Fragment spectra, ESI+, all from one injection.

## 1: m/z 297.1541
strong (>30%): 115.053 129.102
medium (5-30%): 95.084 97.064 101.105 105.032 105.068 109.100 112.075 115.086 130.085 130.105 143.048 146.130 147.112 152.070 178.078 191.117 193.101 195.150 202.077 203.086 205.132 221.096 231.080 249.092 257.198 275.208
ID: Low-mass fragments fit 146.130 C6H16N3O+, 115.086 C5H11N2O+, 101.105 C5H13N2+. It comes off at 7.2 min.

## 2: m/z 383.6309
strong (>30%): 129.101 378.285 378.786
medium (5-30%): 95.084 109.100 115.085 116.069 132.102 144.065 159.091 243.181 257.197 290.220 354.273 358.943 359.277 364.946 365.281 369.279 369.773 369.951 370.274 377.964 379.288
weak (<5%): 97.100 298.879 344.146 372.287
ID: Low-mass fragments fit 116.069 C5H10NO2+, 115.085 C5H11N2O+. It comes off at 7.1 min.

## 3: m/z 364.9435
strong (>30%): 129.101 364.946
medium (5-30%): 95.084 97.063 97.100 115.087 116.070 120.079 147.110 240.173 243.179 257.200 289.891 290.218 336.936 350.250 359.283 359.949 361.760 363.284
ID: Low-mass fragments fit 147.110 C6H15N2O2+, 116.070 C5H10NO2+, 115.087 C5H11N2O+, 97.100 C7H13+. It comes off at 7.1 min.

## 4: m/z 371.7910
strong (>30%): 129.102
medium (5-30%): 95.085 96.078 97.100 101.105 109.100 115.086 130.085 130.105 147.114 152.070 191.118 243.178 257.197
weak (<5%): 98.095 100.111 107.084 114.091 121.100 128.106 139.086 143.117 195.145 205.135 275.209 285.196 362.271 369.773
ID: Low-mass fragments fit 115.086 C5H11N2O+, 101.105 C5H13N2+, 97.100 C7H13+. It comes off at 7.1 min.

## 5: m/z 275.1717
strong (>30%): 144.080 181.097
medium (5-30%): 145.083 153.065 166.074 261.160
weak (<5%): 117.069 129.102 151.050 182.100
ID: Tentative formulas, best first: C16H23N2O2+, score 0.43. It comes off at 7.1 min.

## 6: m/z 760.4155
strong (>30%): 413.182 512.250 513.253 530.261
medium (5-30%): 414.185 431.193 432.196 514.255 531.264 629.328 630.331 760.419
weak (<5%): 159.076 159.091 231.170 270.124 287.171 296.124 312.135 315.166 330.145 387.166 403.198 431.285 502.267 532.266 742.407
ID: C37H58N7O10+; most likely C37H57N7O10 as [M+H]+. No structure assigned. It comes off at 7.1 min.
Assigned peaks: 530.261: C26H36N5O7+; 760.419: C37H58N7O10+ (precursor)

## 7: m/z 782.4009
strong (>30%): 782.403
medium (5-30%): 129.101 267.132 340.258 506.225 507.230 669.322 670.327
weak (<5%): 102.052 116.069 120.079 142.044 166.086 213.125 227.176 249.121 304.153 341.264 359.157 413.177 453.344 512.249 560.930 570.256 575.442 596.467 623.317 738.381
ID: C37H57N7NaO10+; most likely C37H57N7O10 as [M+Na]+. No structure assigned. Another ion of the same compound would help confirm this. It comes off at 7.2 min.
Assigned peaks: 116.069: C5H10NO2+; 166.086: C9H12NO2+; 782.403: C37H57N7NaO10+ (precursor)

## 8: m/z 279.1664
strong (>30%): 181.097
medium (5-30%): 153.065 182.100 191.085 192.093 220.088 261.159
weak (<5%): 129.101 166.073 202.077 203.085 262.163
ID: Tentative formulas, best first: C15H23N2O3+, score 0.76. If right, neutral C15H22N2O3, [M+H]+. Assuming C15H23N2O3+: assigned ions: 261.159 C15H21N2O2+, 181.097 C9H13N2O2+, 153.065 C7H9N2O2+. It comes off at 7.2 min.

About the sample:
Sample origin: Photorhabdus or Xenorhabdus
Mass spectrometer: impact
Preparation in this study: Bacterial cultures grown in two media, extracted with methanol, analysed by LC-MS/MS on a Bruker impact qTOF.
Method: Bruker impact qTOF LC-MS/MS
Material: bacterial culture extract
Extract: methanol
Project: PhotoXeno Thai screen
MassIVE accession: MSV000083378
